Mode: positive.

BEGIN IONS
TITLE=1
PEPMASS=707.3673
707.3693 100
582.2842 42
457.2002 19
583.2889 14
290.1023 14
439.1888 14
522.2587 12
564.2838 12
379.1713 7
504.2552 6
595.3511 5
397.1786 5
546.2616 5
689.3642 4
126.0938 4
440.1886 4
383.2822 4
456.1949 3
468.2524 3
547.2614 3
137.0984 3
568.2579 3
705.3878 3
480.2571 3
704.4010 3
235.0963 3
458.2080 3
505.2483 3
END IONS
Small ions: 137.0984 C9H13O+, 126.0938 C7H12NO+. Formula: undetermined. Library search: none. Retention time: 295 s.

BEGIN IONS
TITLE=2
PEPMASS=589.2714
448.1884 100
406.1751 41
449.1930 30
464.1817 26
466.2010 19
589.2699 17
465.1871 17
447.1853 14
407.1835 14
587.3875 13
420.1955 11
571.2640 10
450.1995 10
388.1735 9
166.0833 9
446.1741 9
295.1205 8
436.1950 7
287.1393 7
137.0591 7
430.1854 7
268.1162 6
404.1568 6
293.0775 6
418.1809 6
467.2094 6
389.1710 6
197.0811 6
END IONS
Mass differences fit H2O to 571.2640. Formula: undetermined. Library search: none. Retention time: 303 s.

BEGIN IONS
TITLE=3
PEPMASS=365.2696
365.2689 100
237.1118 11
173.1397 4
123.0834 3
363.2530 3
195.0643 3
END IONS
Tentative composition C22H37O4+. Retention time: 328 s.

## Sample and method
Organism: Ceratotherium simum simum
Instrument: maXis
Preparation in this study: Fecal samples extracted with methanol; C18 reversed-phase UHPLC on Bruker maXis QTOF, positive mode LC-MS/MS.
Material: feces
Method: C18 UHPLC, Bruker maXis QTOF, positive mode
Extract: methanol
Study: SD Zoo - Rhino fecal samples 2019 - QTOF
Keywords: rhino, transition, fecal metabolome
Accession: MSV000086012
